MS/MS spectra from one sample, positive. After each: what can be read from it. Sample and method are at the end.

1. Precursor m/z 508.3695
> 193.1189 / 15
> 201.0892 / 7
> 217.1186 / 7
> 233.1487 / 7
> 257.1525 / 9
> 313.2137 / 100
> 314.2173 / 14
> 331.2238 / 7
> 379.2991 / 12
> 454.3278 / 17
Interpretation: Best ion formula, uncertain: C29H50NO6+. A better scan would help confirm this. Some main peaks are unassigned, so the spectrum may be mixed. Observed at 342 s.

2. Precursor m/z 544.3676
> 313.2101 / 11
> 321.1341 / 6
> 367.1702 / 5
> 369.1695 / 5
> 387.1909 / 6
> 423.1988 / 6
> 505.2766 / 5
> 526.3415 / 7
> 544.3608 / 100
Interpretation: Ion formula C30H51NNaO6+; adduct and structure open. This ion alone may not settle the call. Observed at 342 s.

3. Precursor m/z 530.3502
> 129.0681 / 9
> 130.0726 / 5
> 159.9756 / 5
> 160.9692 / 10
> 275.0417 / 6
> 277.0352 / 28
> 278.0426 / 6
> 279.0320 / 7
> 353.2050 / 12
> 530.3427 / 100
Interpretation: Tentative formulas, best first: C29H49NNaO6+ (score 0.09, explains 88%). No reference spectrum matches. Observed at 347 s.

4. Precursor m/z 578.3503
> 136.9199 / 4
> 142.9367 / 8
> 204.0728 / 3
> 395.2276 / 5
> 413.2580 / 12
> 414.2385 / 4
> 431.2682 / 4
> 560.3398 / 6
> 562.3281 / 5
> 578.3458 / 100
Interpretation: Ion formula C33H49NNaO6+; adduct and structure open. A better scan would help confirm this. Observed at 348 s.

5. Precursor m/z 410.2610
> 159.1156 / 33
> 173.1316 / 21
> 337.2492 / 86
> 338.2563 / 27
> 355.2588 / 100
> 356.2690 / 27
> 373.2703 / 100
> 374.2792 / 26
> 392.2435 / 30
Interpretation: Mass differences fit H2O to 392.2435, HCl to 374.2792. No confident formula. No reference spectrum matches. Observed at 353 s.

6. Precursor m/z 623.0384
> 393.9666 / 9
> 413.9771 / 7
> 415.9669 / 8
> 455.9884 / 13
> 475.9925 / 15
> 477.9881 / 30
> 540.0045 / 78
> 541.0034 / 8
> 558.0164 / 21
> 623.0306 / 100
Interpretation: Reads as inorganic or metal-containing ion. A better scan would help confirm this. Estimated probability 0.76. Observed at 385 s.

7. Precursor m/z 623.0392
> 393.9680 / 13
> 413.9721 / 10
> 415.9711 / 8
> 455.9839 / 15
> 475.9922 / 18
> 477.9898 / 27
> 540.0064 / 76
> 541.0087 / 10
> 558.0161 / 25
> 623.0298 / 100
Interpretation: Reads as inorganic or metal-containing ion. A better scan would help confirm this. Estimated probability 0.72. Observed at 414 s.

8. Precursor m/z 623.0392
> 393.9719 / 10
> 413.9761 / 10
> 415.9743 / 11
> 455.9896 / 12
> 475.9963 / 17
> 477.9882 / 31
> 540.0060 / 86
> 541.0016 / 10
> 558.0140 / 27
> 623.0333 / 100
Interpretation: Reads as inorganic or metal-containing ion. A better scan would help confirm this. Estimated probability 0.70. Observed at 446 s.

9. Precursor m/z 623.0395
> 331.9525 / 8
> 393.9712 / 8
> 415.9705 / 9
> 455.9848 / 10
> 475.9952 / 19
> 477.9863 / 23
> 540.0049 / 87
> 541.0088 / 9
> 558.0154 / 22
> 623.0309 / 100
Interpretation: Reads as inorganic or metal-containing ion. A better scan would help confirm this. Estimated probability 0.66. Observed at 477 s.

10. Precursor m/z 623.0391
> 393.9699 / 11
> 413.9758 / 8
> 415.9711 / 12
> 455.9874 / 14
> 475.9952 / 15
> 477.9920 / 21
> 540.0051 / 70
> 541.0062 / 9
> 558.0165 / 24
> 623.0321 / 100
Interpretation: Reads as inorganic or metal-containing ion. A better scan would help confirm this. Estimated probability 0.73. Observed at 508 s.

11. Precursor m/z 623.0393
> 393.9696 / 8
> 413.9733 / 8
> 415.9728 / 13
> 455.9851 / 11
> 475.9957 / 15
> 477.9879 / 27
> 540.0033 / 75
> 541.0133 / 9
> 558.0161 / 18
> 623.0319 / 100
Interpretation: Reads as inorganic or metal-containing ion. A better scan would help confirm this. Estimated probability 0.71. Observed at 571 s.

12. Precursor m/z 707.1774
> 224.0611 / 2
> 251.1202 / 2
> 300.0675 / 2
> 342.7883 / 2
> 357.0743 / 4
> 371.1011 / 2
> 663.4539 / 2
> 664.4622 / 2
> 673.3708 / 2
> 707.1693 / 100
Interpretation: Best ion formula, uncertain: C30H36NaO18+. This ion alone may not settle the call. Estimated probability 0.72. Observed at 601 s.
Fragment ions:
m/z 251.1202 C12H20NaO4+
m/z 707.1693 precursor

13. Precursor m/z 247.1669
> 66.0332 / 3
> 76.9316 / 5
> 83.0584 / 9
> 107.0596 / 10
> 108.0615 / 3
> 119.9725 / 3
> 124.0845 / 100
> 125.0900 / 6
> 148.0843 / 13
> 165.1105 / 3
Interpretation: Best ion formula, uncertain: C12H19N6+. Estimated probability 0.74. Observed at 602 s.
Fragment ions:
m/z 83.0584 C4H7N2+ loss of C8H12N4
m/z 107.0596 C6H7N2+ loss of C6H12N4
m/z 124.0845 C6H10N3+ loss of C6H9N3
m/z 148.0843 C8H10N3+ loss of C4H9N3

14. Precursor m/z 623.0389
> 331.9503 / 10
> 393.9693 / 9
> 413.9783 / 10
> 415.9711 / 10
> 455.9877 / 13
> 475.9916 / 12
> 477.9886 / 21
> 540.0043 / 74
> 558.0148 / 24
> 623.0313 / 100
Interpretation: Reads as inorganic or metal-containing ion. A better scan would help confirm this. Estimated probability 0.72. Observed at 602 s.

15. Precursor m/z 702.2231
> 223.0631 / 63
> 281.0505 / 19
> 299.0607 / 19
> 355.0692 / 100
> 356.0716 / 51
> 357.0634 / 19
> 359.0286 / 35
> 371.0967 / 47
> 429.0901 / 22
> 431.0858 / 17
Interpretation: Tentative formulas, best first: C30H40NO18+ (score 0.09, explains 96%). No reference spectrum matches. Observed at 603 s.

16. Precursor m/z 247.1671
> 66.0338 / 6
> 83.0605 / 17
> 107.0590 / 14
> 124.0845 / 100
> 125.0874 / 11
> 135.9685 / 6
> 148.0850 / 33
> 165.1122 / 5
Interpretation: Best ion formula, uncertain: C12H19N6+. Estimated probability 0.74. Observed at 636 s.
Fragment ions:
m/z 66.0338 C4H4N+ loss of C8H15N5
m/z 83.0605 C4H7N2+ loss of C8H12N4
m/z 107.0590 C6H7N2+ loss of C6H12N4
m/z 124.0845 C6H10N3+ loss of C6H9N3
m/z 148.0850 C8H10N3+ loss of C4H9N3
m/z 165.1122 C8H13N4+ loss of C4H6N2

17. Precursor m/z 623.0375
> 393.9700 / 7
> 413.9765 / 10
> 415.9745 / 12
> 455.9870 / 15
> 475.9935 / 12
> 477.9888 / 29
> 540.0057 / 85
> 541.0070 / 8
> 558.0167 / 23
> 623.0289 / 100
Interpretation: Reads as inorganic or metal-containing ion. A better scan would help confirm this. Estimated probability 0.73. Observed at 636 s.

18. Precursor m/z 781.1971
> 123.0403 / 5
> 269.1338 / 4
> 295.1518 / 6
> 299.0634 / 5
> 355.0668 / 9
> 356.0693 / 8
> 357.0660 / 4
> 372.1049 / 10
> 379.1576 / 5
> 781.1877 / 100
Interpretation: Reads as siloxane background ion. A better scan would help confirm this. Estimated probability 0.92. Observed at 637 s.

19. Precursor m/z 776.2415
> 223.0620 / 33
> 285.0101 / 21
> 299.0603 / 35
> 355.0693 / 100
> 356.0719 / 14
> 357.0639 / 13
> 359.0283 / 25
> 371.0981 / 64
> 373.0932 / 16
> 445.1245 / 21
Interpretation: Reads as siloxane background ion. Estimated probability 0.95. Observed at 639 s.

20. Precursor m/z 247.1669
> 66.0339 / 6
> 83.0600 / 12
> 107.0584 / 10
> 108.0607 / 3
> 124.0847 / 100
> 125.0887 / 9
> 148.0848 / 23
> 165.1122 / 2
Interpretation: Best ion formula, uncertain: C12H19N6+. Estimated probability 0.74. Observed at 696 s.
Fragment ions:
m/z 66.0339 C4H4N+ loss of C8H15N5
m/z 83.0600 C4H7N2+ loss of C8H12N4
m/z 107.0584 C6H7N2+ loss of C6H12N4
m/z 124.0847 C6H10N3+ loss of C6H9N3
m/z 148.0848 C8H10N3+ loss of C4H9N3

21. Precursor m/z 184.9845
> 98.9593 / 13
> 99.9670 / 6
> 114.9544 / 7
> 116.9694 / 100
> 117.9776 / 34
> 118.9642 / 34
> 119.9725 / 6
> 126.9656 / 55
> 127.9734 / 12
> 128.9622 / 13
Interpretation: Reads as inorganic or metal-containing ion. Estimated probability 0.80. Observed at 712 s.

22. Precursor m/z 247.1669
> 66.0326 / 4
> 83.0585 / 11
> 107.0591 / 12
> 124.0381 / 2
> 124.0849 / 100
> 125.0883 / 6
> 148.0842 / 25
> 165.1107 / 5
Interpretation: Best ion formula, uncertain: C12H19N6+. Estimated probability 0.74. Observed at 730 s.
Fragment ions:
m/z 83.0585 C4H7N2+ loss of C8H12N4
m/z 107.0591 C6H7N2+ loss of C6H12N4
m/z 124.0849 C6H10N3+ loss of C6H9N3
m/z 148.0842 C8H10N3+ loss of C4H9N3
m/z 165.1107 C8H13N4+ loss of C4H6N2

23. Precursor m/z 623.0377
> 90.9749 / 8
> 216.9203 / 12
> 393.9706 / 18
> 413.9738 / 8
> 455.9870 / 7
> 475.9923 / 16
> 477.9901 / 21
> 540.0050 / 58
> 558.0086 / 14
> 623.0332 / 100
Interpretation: Reads as inorganic or metal-containing ion. A better scan would help confirm this. Estimated probability 0.78. Observed at 730 s.

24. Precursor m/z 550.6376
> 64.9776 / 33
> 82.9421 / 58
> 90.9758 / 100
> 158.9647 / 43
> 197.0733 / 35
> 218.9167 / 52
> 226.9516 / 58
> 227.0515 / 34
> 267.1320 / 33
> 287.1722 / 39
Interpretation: Best ion formula, uncertain: C38H80N+. A better scan would help confirm this. Observed at 737 s.

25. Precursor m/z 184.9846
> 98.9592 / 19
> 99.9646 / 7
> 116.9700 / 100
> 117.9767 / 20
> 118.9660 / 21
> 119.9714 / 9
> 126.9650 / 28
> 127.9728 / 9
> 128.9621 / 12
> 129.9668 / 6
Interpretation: Reads as inorganic or metal-containing ion. Estimated probability 0.80. Observed at 757 s.

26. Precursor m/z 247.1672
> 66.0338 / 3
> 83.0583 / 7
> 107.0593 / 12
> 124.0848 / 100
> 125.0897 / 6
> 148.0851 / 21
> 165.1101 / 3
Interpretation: Best ion formula, uncertain: C12H19N6+. Estimated probability 0.74. Observed at 761 s.
Fragment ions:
m/z 83.0583 C4H7N2+ loss of C8H12N4
m/z 107.0593 C6H7N2+ loss of C6H12N4
m/z 124.0848 C6H10N3+ loss of C6H9N3
m/z 148.0851 C8H10N3+ loss of C4H9N3

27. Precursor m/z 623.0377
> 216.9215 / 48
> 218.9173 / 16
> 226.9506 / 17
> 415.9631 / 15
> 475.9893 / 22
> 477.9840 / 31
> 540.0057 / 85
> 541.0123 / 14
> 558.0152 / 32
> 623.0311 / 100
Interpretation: Reads as inorganic or metal-containing ion. A better scan would help confirm this. Estimated probability 0.78. Observed at 762 s.

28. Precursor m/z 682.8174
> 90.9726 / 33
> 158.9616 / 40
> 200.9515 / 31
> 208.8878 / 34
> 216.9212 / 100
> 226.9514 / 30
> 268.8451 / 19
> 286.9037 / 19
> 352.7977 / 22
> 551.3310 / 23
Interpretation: Reads as inorganic or metal-containing ion. A better scan would help confirm this. Estimated probability 0.72. Observed at 778 s.

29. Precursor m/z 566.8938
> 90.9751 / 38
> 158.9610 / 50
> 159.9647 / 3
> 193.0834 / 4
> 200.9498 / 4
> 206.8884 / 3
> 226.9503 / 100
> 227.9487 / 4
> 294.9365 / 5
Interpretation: Reads as inorganic or metal-containing ion. Estimated probability 0.80. Observed at 786 s.

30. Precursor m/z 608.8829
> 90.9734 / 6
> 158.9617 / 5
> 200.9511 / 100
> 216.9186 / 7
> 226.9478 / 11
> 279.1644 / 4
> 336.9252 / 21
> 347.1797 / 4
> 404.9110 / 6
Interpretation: Reads as inorganic or metal-containing ion. Estimated probability 0.80. Observed at 786 s.

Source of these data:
Sample origin: Homo sapiens
Mass spectrometer: maXis
Material: feces
Clinical group: Crohn's disease
Study: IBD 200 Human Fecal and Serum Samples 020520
